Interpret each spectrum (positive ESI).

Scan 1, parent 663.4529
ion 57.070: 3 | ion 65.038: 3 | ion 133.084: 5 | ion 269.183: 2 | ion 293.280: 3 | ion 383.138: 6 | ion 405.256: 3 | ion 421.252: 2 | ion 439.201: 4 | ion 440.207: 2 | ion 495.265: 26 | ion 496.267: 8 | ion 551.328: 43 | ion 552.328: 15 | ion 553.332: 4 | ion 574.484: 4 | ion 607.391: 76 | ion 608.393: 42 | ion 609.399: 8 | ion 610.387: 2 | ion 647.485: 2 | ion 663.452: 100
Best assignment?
Likely Tris(2,4-di-tert-butylphenyl)phosphate, CC(C)(C)c1ccc(OP(=O)(Oc2ccc(C(C)(C)C)cc2C(C)(C)C)Oc2ccc(C(C)(C)C)cc2C(C)(C)C)c(C(C)(C)C)c1 (C42H63O4P, [M+H]+). Class: Organic phosphoric acids and derivatives. Elutes at 660 s.
Chance of each structure for C42H63O4P [M+H]+: Tris(2,4-di-tert-butylphenyl)phosphate, CC(C)(C)c1ccc(OP(=O)(Oc2ccc(C(C)(C)C)cc2C(C)(C)C)Oc2ccc(C(C)(C)C)cc2C(C)(C)C)c(C(C)(C)C)c1 87% | something else 13%
Assigned peaks: 663.452: C42H64O4P+ precursor | 607.391: C38H56O4P+ (C4H8 lost) | 551.328: C34H48O4P+ | 495.265: C30H40O4P+ | 439.201: C26H32O4P+ | 405.256: C24H38O3P+ | 383.138: C22H24O4P+ | 57.070: C4H9+ (*C(C)(C)C)

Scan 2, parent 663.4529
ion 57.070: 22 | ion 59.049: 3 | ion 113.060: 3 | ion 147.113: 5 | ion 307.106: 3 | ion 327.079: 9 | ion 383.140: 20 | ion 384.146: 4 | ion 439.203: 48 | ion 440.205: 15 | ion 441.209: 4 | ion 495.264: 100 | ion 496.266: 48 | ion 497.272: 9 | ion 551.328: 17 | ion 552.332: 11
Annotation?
Likely Tris(2,4-di-tert-butylphenyl)phosphate, CC(C)(C)c1ccc(OP(=O)(Oc2ccc(C(C)(C)C)cc2C(C)(C)C)Oc2ccc(C(C)(C)C)cc2C(C)(C)C)c(C(C)(C)C)c1 (C42H63O4P, [M+H]+). Class: Organic phosphoric acids and derivatives. Elutes at 660 s.
Chance of each structure for C42H63O4P [M+H]+: Tris(2,4-di-tert-butylphenyl)phosphate, CC(C)(C)c1ccc(OP(=O)(Oc2ccc(C(C)(C)C)cc2C(C)(C)C)Oc2ccc(C(C)(C)C)cc2C(C)(C)C)c(C(C)(C)C)c1 81% | something else 19%
Assigned peaks: 552.332: C34H49O4P+• | 551.328: C34H48O4P+ | 495.264: C30H40O4P+ | 439.203: C26H32O4P+ | 383.140: C22H24O4P+ | 57.070: C4H9+ (*C(C)(C)C)

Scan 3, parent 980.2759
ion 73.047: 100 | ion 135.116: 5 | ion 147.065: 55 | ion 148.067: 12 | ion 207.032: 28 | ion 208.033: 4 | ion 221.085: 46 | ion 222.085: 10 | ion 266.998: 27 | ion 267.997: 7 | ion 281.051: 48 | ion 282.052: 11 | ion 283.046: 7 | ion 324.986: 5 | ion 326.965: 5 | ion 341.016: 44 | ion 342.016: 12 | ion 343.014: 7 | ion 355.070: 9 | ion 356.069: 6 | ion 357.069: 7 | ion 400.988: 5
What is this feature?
Reads as siloxane background ion. Elutes at 661 s.

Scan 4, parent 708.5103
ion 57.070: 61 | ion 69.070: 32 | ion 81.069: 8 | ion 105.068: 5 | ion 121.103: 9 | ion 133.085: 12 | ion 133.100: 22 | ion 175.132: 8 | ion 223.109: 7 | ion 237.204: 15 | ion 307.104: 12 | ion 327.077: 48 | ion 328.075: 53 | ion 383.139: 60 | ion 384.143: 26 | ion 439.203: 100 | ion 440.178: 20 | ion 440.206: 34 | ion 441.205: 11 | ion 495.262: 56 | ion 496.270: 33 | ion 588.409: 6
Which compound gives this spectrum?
Small ions: 81.069 C6H9+, 69.070 C5H9+, 57.070 C4H9+. Elutes at 661 s.

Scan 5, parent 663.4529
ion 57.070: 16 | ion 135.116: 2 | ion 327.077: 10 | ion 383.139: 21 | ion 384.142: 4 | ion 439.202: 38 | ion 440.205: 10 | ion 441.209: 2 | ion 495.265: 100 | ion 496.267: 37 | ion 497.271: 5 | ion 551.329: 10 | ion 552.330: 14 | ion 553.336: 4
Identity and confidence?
Likely Tris(2,4-di-tert-butylphenyl)phosphate, CC(C)(C)c1ccc(OP(=O)(Oc2ccc(C(C)(C)C)cc2C(C)(C)C)Oc2ccc(C(C)(C)C)cc2C(C)(C)C)c(C(C)(C)C)c1 (C42H63O4P, [M+H]+). Class: Organic phosphoric acids and derivatives. Elutes at 662 s.
Chance of each structure for C42H63O4P [M+H]+: Tris(2,4-di-tert-butylphenyl)phosphate, CC(C)(C)c1ccc(OP(=O)(Oc2ccc(C(C)(C)C)cc2C(C)(C)C)Oc2ccc(C(C)(C)C)cc2C(C)(C)C)c(C(C)(C)C)c1 82% | something else 18%
Assigned peaks: 551.329: C34H48O4P+ | 495.265: C30H40O4P+ | 439.202: C26H32O4P+ | 383.139: C22H24O4P+ | 327.077: C18H16O4P+ | 57.070: C4H9+ (*C(C)(C)C)

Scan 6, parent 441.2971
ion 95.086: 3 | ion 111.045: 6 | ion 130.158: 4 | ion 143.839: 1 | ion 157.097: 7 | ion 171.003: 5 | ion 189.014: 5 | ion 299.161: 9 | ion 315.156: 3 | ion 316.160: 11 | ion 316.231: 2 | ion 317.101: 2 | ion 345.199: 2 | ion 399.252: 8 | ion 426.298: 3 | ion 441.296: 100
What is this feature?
Ion C26H42NaO4+, likely [M+Na]+ of C26H42O4; structure open. Elutes at 662 s.

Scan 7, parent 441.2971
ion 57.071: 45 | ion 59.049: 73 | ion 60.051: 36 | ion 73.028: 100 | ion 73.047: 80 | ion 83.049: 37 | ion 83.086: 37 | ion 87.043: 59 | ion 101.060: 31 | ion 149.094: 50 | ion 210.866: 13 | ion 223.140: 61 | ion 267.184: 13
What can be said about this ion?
Ion C26H42NaO4+, likely [M+Na]+ of C26H42O4; structure open. Class: Benzene and substituted derivatives. A better scan would help confirm this. Elutes at 662 s.
Chance of each structure for C26H42O4 [M+Na]+: Diisononyl phthalate, CC(C)CCCCCCOC(=O)c1ccccc1C(=O)OCCCCCCC(C)C 30% | Bis(3,5,5-trimethylhexyl) phthalate, CC(CCOC(=O)c1ccccc1C(=O)OCCC(C)CC(C)(C)C)CC(C)(C)C 3% | something else 67%
Assigned peaks: 149.094: C8H14NaO+ | 101.060: C5H9O2+ | 87.043: C4H7O2+ | 83.086: C6H11+ | 83.049: C5H7O+ | 73.028: C3H5O2+ | 59.049: C3H7O+ | 57.071: C4H9+

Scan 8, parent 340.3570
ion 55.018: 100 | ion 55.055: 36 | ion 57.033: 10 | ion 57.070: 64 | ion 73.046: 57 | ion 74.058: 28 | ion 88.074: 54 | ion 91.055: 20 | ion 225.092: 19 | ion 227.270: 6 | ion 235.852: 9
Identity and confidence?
Tentative composition C22H46NO+. Elutes at 672 s.
Chance of each structure for C22H45NO [M+H]+: Docosanamide, CCCCCCCCCCCCCCCCCCCCCC(N)=O 22% | something else 78%
Assigned peaks: 57.070: C4H9+ | 57.033: C3H5O+ | 55.055: C4H7+ | 55.018: C3H3O+

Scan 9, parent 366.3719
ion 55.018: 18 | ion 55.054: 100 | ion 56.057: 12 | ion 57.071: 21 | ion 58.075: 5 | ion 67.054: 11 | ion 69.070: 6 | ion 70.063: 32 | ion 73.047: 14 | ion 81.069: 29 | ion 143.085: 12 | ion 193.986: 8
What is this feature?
The ion is C24H48NO+. A better scan would help confirm this. Elutes at 673 s.
Assigned peaks: 81.069: C6H9+ | 69.070: C5H9+ | 67.054: C5H7+ | 57.071: C4H9+ | 55.054: C4H7+ | 55.018: C3H3O+

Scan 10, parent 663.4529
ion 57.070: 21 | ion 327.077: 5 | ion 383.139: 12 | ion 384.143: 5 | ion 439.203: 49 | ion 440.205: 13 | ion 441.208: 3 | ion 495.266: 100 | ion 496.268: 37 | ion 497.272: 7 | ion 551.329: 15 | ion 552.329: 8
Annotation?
[M+H]+ of C42H63O4P; probably Tris(2,4-di-tert-butylphenyl)phosphate, CC(C)(C)c1ccc(OP(=O)(Oc2ccc(C(C)(C)C)cc2C(C)(C)C)Oc2ccc(C(C)(C)C)cc2C(C)(C)C)c(C(C)(C)C)c1 or a near isomer. Class: Organic phosphoric acids and derivatives. Elutes at 673 s.
Chance of each structure for C42H63O4P [M+H]+: Tris(2,4-di-tert-butylphenyl)phosphate, CC(C)(C)c1ccc(OP(=O)(Oc2ccc(C(C)(C)C)cc2C(C)(C)C)Oc2ccc(C(C)(C)C)cc2C(C)(C)C)c(C(C)(C)C)c1 41% | tris(3,5-ditert-butylphenyl) phosphate, CC(C)(C)c1cc(OP(=O)(Oc2cc(C(C)(C)C)cc(C(C)(C)C)c2)Oc2cc(C(C)(C)C)cc(C(C)(C)C)c2)cc(C(C)(C)C)c1 3% | something else 56%
Assigned peaks: 551.329: C34H48O4P+ | 495.266: C30H40O4P+ | 439.203: C26H32O4P+ | 383.139: C22H24O4P+ | 327.077: C18H16O4P+ | 57.070: C4H9+

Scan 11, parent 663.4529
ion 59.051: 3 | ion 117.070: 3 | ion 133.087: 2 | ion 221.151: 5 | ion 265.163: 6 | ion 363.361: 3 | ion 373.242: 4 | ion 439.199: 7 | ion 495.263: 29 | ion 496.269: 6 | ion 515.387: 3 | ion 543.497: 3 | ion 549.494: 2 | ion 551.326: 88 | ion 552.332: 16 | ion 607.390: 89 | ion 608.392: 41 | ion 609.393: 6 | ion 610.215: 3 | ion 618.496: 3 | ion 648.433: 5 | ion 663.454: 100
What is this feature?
Likely Tris(2,4-di-tert-butylphenyl)phosphate, CC(C)(C)c1ccc(OP(=O)(Oc2ccc(C(C)(C)C)cc2C(C)(C)C)Oc2ccc(C(C)(C)C)cc2C(C)(C)C)c(C(C)(C)C)c1 (C42H63O4P, [M+H]+). Class: Organic phosphoric acids and derivatives. Elutes at 677 s.
Chance of each structure for C42H63O4P [M+H]+: Tris(2,4-di-tert-butylphenyl)phosphate, CC(C)(C)c1ccc(OP(=O)(Oc2ccc(C(C)(C)C)cc2C(C)(C)C)Oc2ccc(C(C)(C)C)cc2C(C)(C)C)c(C(C)(C)C)c1 86% | something else 14%
Assigned peaks: 663.454: C42H64O4P+ precursor | 607.390: C38H56O4P+ (C4H8 lost) | 551.326: C34H48O4P+ | 495.263: C30H40O4P+

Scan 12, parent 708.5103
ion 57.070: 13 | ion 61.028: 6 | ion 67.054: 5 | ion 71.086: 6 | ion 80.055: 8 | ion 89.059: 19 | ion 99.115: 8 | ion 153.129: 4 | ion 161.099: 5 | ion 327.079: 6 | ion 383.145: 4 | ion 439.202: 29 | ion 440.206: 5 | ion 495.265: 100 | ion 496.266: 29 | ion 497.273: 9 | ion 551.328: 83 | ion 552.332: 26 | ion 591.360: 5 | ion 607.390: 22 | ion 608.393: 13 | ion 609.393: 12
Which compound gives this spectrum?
Small ions: 89.059 C4H9O2+, 71.086 C5H11+, 67.054 C5H7+, 61.028 C2H5O2+, 57.070 C4H9+. Commonly read as 89.059 (polyethylene glycol unit), though other structures fit. Elutes at 677 s.

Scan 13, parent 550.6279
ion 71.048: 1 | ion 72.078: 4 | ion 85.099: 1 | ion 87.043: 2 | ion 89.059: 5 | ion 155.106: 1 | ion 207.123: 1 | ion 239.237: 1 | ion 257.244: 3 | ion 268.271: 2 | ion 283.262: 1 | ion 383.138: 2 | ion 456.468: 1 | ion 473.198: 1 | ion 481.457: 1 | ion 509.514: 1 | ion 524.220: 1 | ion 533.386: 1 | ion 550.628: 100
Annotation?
Tentative composition C38H80N+. Elutes at 677 s.

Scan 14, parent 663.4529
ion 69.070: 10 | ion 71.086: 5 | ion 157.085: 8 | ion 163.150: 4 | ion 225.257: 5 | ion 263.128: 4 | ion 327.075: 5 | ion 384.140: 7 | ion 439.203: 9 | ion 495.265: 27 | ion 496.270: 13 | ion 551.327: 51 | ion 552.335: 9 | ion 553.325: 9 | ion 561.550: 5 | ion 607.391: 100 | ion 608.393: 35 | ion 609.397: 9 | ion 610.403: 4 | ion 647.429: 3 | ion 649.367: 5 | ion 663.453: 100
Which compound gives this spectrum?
Likely Tris(2,4-di-tert-butylphenyl)phosphate, CC(C)(C)c1ccc(OP(=O)(Oc2ccc(C(C)(C)C)cc2C(C)(C)C)Oc2ccc(C(C)(C)C)cc2C(C)(C)C)c(C(C)(C)C)c1 (C42H63O4P, [M+H]+). Class: Organic phosphoric acids and derivatives. Elutes at 678 s.
Chance of each structure for C42H63O4P [M+H]+: Tris(2,4-di-tert-butylphenyl)phosphate, CC(C)(C)c1ccc(OP(=O)(Oc2ccc(C(C)(C)C)cc2C(C)(C)C)Oc2ccc(C(C)(C)C)cc2C(C)(C)C)c(C(C)(C)C)c1 86% | something else 14%
Assigned peaks: 663.453: C42H64O4P+ precursor | 607.391: C38H56O4P+ (C4H8 lost) | 551.327: C34H48O4P+ | 495.265: C30H40O4P+ | 439.203: C26H32O4P+ | 225.257: C16H33+ | 71.086: C5H11+ | 69.070: C5H9+

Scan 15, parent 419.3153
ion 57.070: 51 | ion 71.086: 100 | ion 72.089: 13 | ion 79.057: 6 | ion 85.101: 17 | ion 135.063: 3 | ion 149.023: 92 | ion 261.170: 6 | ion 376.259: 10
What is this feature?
Formula candidates: C26H43O4+ (74% of fragment height). The first would be C26H42O4 as [M+H]+. Under C26H43O4+: peaks explained: 149.023 C8H5O3+, 85.101 C6H13+, 71.086 C5H11+, 57.070 C4H9+. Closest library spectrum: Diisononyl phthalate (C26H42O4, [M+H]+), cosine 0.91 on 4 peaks; too weak to name it. Elutes at 680 s.

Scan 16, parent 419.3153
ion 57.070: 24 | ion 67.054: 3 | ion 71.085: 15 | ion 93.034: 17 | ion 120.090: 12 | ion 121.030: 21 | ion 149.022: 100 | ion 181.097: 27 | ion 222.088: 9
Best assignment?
The ion is C26H43O4+. A better scan would help confirm this. Much of the strong signal is not assigned to this ion. Elutes at 680 s.

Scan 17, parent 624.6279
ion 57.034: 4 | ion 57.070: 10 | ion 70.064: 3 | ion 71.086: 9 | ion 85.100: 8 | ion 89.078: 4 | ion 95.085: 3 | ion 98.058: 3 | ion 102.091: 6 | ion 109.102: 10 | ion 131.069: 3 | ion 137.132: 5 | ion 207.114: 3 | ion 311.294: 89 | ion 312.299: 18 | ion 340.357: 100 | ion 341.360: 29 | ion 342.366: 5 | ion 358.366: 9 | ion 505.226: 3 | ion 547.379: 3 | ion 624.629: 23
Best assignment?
Tentatively 2-[2-hydroxyethyl(octadecyl)amino]ethyl octadecanoate, CCCCCCCCCCCCCCCCCCN(CCO)CCOC(=O)CCCCCCCCCCCCCCCCC or a related isomer (C40H81NO3, [M+H]+). Class: Fatty Acyls. Elutes at 680 s.
Chance of each structure for C40H81NO3 [M+H]+: 2-[2-hydroxyethyl(octadecyl)amino]ethyl octadecanoate, CCCCCCCCCCCCCCCCCCN(CCO)CCOC(=O)CCCCCCCCCCCCCCCCC 40% | something else 60%
Assigned peaks: 624.629: C40H82NO3+ precursor | 358.366: C22H48NO2+ | 340.357: C22H46NO+ | 311.294: C20H39O2+ | 137.132: C10H17+ | 109.102: C8H13+ | 102.091: C5H12NO+ | 71.086: C5H11+ | 57.070: C4H9+ | 57.034: C3H5O+

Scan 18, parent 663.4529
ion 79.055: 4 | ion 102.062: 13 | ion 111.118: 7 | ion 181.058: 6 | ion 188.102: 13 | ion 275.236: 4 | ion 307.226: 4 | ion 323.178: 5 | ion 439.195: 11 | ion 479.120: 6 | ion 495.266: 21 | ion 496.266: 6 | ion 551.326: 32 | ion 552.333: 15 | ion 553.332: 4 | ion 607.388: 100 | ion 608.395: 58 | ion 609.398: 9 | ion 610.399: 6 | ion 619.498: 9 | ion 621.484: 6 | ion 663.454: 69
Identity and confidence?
Likely Tris(2,4-di-tert-butylphenyl)phosphate, CC(C)(C)c1ccc(OP(=O)(Oc2ccc(C(C)(C)C)cc2C(C)(C)C)Oc2ccc(C(C)(C)C)cc2C(C)(C)C)c(C(C)(C)C)c1 (C42H63O4P, [M+H]+). Class: Organic phosphoric acids and derivatives. Elutes at 680 s.
Chance of each structure for C42H63O4P [M+H]+: Tris(2,4-di-tert-butylphenyl)phosphate, CC(C)(C)c1ccc(OP(=O)(Oc2ccc(C(C)(C)C)cc2C(C)(C)C)Oc2ccc(C(C)(C)C)cc2C(C)(C)C)c(C(C)(C)C)c1 85% | something else 15%
Assigned peaks: 663.454: C42H64O4P+ precursor | 608.395: C38H57O4P+• | 607.388: C38H56O4P+ (C4H8 lost) | 552.333: C34H49O4P+• | 551.326: C34H48O4P+ | 495.266: C30H40O4P+ | 275.236: C19H31O+ | 111.118: C8H15+

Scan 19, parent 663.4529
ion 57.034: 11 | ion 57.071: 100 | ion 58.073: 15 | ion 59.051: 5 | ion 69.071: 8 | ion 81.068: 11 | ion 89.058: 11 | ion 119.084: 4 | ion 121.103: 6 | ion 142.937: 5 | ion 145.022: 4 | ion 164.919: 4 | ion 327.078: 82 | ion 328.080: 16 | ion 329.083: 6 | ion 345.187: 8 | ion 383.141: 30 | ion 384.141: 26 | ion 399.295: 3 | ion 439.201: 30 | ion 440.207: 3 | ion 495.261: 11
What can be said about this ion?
Ion C42H64O4P+, likely [M+H]+ of C42H63O4P; structure open. A better scan would help confirm this. Elutes at 681 s.
Chance of each structure for C42H63O4P [M+H]+: Tris(2,4-di-tert-butylphenyl)phosphate, CC(C)(C)c1ccc(OP(=O)(Oc2ccc(C(C)(C)C)cc2C(C)(C)C)Oc2ccc(C(C)(C)C)cc2C(C)(C)C)c(C(C)(C)C)c1 13% | something else 87%
Assigned peaks: 439.201: C26H32O4P+ | 383.141: C22H24O4P+ | 327.078: C18H16O4P+ | 57.071: C4H9+ | 57.034: C3H5O+

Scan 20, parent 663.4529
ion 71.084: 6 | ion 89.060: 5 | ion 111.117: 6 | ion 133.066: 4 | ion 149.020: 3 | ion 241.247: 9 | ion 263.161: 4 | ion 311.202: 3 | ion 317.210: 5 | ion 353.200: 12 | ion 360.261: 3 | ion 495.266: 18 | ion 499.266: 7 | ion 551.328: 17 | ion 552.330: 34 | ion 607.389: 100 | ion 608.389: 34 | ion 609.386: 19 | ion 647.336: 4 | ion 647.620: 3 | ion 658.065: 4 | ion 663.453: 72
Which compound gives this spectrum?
Ion C42H64O4P+, likely [M+H]+ of C42H63O4P; structure open. Class: Organic phosphoric acids and derivatives. Elutes at 682 s.
Chance of each structure for C42H63O4P [M+H]+: Tris(2,4-di-tert-butylphenyl)phosphate, CC(C)(C)c1ccc(OP(=O)(Oc2ccc(C(C)(C)C)cc2C(C)(C)C)Oc2ccc(C(C)(C)C)cc2C(C)(C)C)c(C(C)(C)C)c1 15% | something else 85%
Assigned peaks: 663.453: C42H64O4P+ precursor | 607.389: C38H56O4P+ (C4H8 lost) | 551.328: C34H48O4P+ | 495.266: C30H40O4P+ | 111.117: C8H15+

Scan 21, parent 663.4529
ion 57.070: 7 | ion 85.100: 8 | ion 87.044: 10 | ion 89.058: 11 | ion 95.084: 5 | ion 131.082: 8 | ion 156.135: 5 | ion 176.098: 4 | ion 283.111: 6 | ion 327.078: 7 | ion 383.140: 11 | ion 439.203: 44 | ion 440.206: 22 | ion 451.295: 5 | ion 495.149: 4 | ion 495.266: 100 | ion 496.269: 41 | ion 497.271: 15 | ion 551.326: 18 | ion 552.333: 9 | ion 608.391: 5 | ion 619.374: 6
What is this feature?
[M+H]+ of C42H63O4P; probably Tris(2,4-di-tert-butylphenyl)phosphate, CC(C)(C)c1ccc(OP(=O)(Oc2ccc(C(C)(C)C)cc2C(C)(C)C)Oc2ccc(C(C)(C)C)cc2C(C)(C)C)c(C(C)(C)C)c1 or a near isomer. Class: Organic phosphoric acids and derivatives. Elutes at 682 s.
Chance of each structure for C42H63O4P [M+H]+: Tris(2,4-di-tert-butylphenyl)phosphate, CC(C)(C)c1ccc(OP(=O)(Oc2ccc(C(C)(C)C)cc2C(C)(C)C)Oc2ccc(C(C)(C)C)cc2C(C)(C)C)c(C(C)(C)C)c1 39% | tris(3,5-ditert-butylphenyl) phosphate, CC(C)(C)c1cc(OP(=O)(Oc2cc(C(C)(C)C)cc(C(C)(C)C)c2)Oc2cc(C(C)(C)C)cc(C(C)(C)C)c2)cc(C(C)(C)C)c1 3% | something else 58%
Assigned peaks: 551.326: C34H48O4P+ | 495.266: C30H40O4P+ | 451.295: C26H44O4P+ | 439.203: C26H32O4P+ | 383.140: C22H24O4P+ | 283.111: C21H15O+ | 95.084: C7H11+ | 57.070: C4H9+

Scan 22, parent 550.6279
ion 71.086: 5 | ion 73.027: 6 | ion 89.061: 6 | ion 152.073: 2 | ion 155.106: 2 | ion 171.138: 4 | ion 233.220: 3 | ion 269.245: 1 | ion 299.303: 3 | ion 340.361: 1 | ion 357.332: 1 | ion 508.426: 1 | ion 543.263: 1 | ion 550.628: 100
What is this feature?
Tentative composition C38H80N+. Elutes at 682 s.

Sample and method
Mass spectrometer: 6545 Q-TOF LC/MS
Method: methanol blank
Run type: blank
Study: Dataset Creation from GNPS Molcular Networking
